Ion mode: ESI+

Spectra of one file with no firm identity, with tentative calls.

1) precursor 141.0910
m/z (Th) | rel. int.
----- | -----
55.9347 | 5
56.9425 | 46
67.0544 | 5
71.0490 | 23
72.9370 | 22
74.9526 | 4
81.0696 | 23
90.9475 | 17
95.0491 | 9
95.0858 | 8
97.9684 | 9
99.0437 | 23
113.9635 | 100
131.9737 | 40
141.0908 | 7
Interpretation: C8H13O2+; most likely C8H12O2 as [M+H]+. No structure assigned. Some main peaks are unassigned, so the spectrum may be mixed.

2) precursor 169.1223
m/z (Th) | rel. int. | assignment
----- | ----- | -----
58.9197 | 4 | 
67.0545 | 9 | C5H7+ (loss of C5H10O2)
71.0491 | 18 | C4H7O+ (loss of C6H10O)
79.0544 | 6 | C6H7+ (loss of C4H10O2)
80.9451 | 21 | 
81.0699 | 33 | C6H9+ (loss of C4H8O2)
83.0493 | 5 | C5H7O+ (loss of C5H10O)
85.0284 | 38 | C4H5O2+ (loss of C6H12)
85.0648 | 6 | C5H9O+ (loss of C5H8O)
93.0700 | 8 | C7H9+ (loss of C3H8O2)
95.0493 | 7 | C6H7O+ (loss of C4H10O)
95.0857 | 25 | C7H11+ (loss of C3H6O2)
98.9556 | 6 | 
99.0442 | 5 | C5H7O2+ (loss of C5H10)
105.0699 | 6 | C8H9+ (loss of C2H8O2)
107.0856 | 7 | C8H11+ (loss of C2H6O2)
109.0648 | 45 | C7H9O+ (loss of C3H8O)
111.0804 | 28 | C7H11O+ (loss of C3H6O)
116.9662 | 100 | 
123.0806 | 26 | C8H11O+ (loss of C2H6O)
123.1167 | 22 | C9H15+ (loss of CH2O2)
127.0752 | 23 | C7H11O2+ (loss of C3H6)
141.0910 | 10 | C8H13O2+ (loss of C2H4)
144.9610 | 37 | 
151.0749 | 9 | 
169.1223 | 9 | C10H17O2+ precursor
Interpretation: C10H17O2+; most likely C10H16O2 as [M+H]+. No structure assigned.
Candidates for C10H16O2 [M+H]+, with the chance of each: diosphenol, CC1=C(O)C(=O)C(C(C)C)CC1 (0.15); Ascaridole, CC(C)C12C=CC(C)(CC1)OO2 (0.10); Chrysanthemic acid, CC(C)=CC1C(C(=O)O)C1(C)C (0.05); 4-hydroxy-2-methyl-4-propan-2-ylcyclohex-2-en-1-one, CC1=CC(O)(C(C)C)CCC1=O (0.04); something else (0.66)

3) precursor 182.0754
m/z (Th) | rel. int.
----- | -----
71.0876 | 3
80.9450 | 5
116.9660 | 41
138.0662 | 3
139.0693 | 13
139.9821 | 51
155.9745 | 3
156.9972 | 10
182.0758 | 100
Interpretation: Precursor loses HNCO to 139.0693.

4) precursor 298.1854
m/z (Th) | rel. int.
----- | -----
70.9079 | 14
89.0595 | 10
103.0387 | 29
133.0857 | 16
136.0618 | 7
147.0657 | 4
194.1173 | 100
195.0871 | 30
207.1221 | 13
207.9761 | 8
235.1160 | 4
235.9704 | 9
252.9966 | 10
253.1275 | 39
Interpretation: Precursor loses C2H7N to 253.1275, C3H9NO2 to 207.1221. Ranked ion formulas (unconfirmed): C12H28NO7+, score 0.66. Under C12H28NO7+: assigned ions: 253.1275 C10H21O7+, 207.1221 C9H19O5+, 195.0871 C7H15O6+, 194.1173 C11H16NO2+, 147.0657 C6H11O4+, 133.0857 C6H13O3+, 103.0387 C4H7O3+, 89.0595 C4H9O2+.

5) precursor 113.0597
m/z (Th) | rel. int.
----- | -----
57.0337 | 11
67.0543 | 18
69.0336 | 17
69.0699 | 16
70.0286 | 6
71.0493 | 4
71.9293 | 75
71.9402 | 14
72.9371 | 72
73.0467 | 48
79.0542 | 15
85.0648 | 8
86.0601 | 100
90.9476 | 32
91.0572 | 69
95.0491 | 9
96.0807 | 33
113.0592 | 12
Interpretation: C6H9O2+; most likely C6H8O2 as [M+H]+. No structure assigned. Some main peaks are unassigned, so the spectrum may be mixed.

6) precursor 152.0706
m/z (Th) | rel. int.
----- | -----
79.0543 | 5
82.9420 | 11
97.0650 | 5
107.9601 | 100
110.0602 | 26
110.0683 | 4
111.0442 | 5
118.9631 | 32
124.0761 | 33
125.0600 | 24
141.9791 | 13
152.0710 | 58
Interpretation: C8H10NO2+; most likely C8H9NO2 as [M+H]+. No structure assigned. Some main peaks are unassigned, so the spectrum may be mixed.

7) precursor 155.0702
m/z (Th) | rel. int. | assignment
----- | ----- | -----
55.0181 | 6 | C3H3O+ (loss of C5H8O2)
55.9347 | 52 | 
67.0544 | 17 | C5H7+ (loss of C3H4O3)
69.9989 | 15 | 
71.0494 | 10 | C4H7O+ (loss of C4H4O2)
81.0700 | 47 | C6H9+ (loss of C2H2O3)
83.0491 | 6 | C5H7O+ (loss of C3H4O2)
85.0649 | 40 | C5H9O+ (loss of C3H2O2)
90.9476 | 5 | 
93.0699 | 5 | C7H9+ (loss of CH2O3)
95.0491 | 41 | C6H7O+ (loss of C2H4O2)
95.0856 | 16 | 
99.0439 | 6 | C5H7O2+ (loss of C3H4O)
109.0649 | 44 | C7H9O+ (loss of CH2O2)
109.1011 | 13 | 
111.0441 | 5 | C6H7O2+ (loss of C2H4O)
114.9715 | 42 | 
127.0754 | 100 | C7H11O2+ (loss of CO)
128.9510 | 32 | 
131.9868 | 20 | 
137.0596 | 9 | C8H9O2+ (loss of H2O)
137.0964 | 4 | 
146.9613 | 13 | 
155.0697 | 18 | C8H11O3+ precursor
Interpretation: Best ion formula, uncertain: C8H11O3+.

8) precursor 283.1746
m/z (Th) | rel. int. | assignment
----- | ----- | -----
89.0598 | 100 | C4H9O2+ (loss of C8H18O5)
133.0862 | 33 | C6H13O3+ (loss of C6H14O4)
177.1123 | 9 | C8H17O4+ (loss of C4H10O3)
194.1173 | 41 | 
195.0634 | 13 | 
Interpretation: [M+H]+ of C12H26O7, probably Hexaethylene glycol, OCCOCCOCCOCCOCCOCCO. Likely class: Organooxygen compounds.
Candidates for C12H26O7 [M+H]+, with the chance of each: Hexaethylene glycol, OCCOCCOCCOCCOCCOCCO (0.80); something else (0.20)

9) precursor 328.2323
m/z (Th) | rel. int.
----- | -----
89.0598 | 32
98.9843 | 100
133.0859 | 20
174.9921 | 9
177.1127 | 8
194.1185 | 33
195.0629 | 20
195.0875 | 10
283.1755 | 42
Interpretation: Precursor loses C2H7N to 283.1755. Low-mass fragments fit 89.0598 C4H9O2+. Possible markers: 89.0598 (polyethylene glycol unit).

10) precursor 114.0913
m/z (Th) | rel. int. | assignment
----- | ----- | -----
69.0336 | 4 | C4H5O+ (loss of C2H7N)
72.9370 | 8 | 
73.0467 | 12 | 
86.0602 | 27 | C4H8NO+ (loss of C2H4)
90.9476 | 2 | 
91.0573 | 10 | 
114.0911 | 100 | C6H12NO+ precursor
Interpretation: Tentatively 1-Ethyl-2-pyrrolidinone, CCN1CCCC1=O (C6H11NO, [M+H]+).
Candidates for C6H11NO [M+H]+, with the chance of each: 1-Ethyl-2-pyrrolidinone, CCN1CCCC1=O (0.51); something else (0.49)

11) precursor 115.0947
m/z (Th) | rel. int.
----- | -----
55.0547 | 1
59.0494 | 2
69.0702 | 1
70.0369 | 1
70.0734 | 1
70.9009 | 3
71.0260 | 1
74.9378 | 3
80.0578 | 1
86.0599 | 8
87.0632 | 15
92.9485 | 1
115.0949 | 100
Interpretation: Precursor loses C2H4 to 87.0632.

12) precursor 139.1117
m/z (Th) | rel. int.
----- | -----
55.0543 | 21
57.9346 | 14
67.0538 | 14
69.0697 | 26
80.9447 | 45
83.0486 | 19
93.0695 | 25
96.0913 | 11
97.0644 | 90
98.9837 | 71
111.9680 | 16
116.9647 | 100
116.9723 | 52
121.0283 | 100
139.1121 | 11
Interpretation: Best ion formula, uncertain: C9H15O+. Some main peaks are unassigned, so the spectrum may be mixed.

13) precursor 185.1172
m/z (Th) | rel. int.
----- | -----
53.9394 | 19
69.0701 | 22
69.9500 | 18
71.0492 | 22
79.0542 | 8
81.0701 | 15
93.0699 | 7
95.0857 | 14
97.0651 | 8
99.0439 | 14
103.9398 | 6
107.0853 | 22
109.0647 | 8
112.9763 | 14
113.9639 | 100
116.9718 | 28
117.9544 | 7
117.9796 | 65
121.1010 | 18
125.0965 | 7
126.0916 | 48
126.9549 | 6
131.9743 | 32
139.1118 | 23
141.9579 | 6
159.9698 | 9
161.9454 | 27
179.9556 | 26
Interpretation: Best ion formula, uncertain: C10H17O3+. Some main peaks are unassigned, so the spectrum may be mixed.

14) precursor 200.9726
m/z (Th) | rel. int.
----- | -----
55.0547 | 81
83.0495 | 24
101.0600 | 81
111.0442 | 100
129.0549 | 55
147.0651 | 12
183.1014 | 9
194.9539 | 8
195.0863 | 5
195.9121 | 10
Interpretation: Unassigned.

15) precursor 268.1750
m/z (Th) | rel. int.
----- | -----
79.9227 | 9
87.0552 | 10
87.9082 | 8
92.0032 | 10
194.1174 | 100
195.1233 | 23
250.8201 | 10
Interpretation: Low-mass fragments fit 87.0552 C3H7N2O+. Ranked ion formulas (unconfirmed): C11H26NO6+, score 0.49.

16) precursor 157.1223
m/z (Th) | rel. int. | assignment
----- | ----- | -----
53.9394 | 21 | 
55.0547 | 13 | C4H7+ (loss of C5H10O2)
57.0338 | 13 | C3H5O+ (loss of C6H12O)
69.0701 | 31 | C5H9+ (loss of C4H8O2)
71.0492 | 23 | C4H7O+ (loss of C5H10O)
78.9970 | 18 | 
79.0542 | 15 | C6H7+ (loss of C3H10O2)
81.0700 | 100 | C6H9+ (loss of C3H8O2)
83.0855 | 15 | C6H11+ (loss of C3H6O2)
88.9522 | 8 | 
93.0699 | 21 | C7H9+ (loss of C2H8O2)
95.0856 | 31 | C7H11+ (loss of C2H6O2)
97.0076 | 22 | 
97.0650 | 67 | C6H9O+ (loss of C3H8O)
99.0805 | 6 | C6H11O+ (loss of C3H6O)
101.0233 | 7 | 
106.9921 | 44 | 
111.0804 | 18 | C7H11O+ (loss of C2H6O)
112.1121 | 56 | 
112.9761 | 28 | 
121.1011 | 22 | C9H13+ (loss of 2 H2O)
125.0027 | 88 | 
126.9552 | 23 | 
133.9502 | 14 | 
139.0752 | 19 | 
139.1118 | 38 | C9H15O+ (loss of H2O)
144.9660 | 7 | 
157.1223 | 22 | C9H17O2+ precursor
Interpretation: C9H17O2+; most likely C9H16O2 as [M+H]+. No structure assigned.

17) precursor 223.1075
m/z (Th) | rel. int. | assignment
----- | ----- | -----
59.0495 | 21 | C3H7O+ (loss of C8H8N2O2)
89.0597 | 8 | 
117.0547 | 5 | C5H9O3+ (loss of C6H6N2)
120.0810 | 100 | C8H10N+ (loss of C3H5NO3)
149.0236 | 7 | C8H5O3+ (loss of C3H10N2)
166.0864 | 48 | C9H12NO2+ (loss of C2H3NO)
177.1022 | 16 | C10H13N2O+ (loss of CH2O2)
194.1178 | 13 | 
196.1697 | 14 | 
Interpretation: Likely Glycyl-phenylalanine, NCC(=O)NC(Cc1ccccc1)C(=O)O or a close isomer (C11H14N2O3, [M+H]+). Likely class: Carboxylic acids and derivatives.
Candidates for C11H14N2O3 [M+H]+, with the chance of each: Glycyl-phenylalanine, NCC(=O)NC(Cc1ccccc1)C(=O)O (0.90); something else (0.10)

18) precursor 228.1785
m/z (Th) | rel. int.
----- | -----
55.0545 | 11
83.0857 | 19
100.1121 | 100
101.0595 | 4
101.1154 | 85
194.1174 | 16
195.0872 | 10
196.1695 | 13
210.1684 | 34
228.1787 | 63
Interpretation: Precursor loses H2O to 210.1684. Low-mass fragments fit 100.1121 C6H14N+, 83.0857 C6H11+, 55.0545 C4H7+.

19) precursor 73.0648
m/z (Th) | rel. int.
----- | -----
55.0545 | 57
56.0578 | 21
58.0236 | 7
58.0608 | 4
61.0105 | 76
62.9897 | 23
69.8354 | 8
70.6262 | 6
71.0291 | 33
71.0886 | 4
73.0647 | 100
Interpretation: C4H9O+; most likely C4H8O as [M+H]+. No structure assigned.
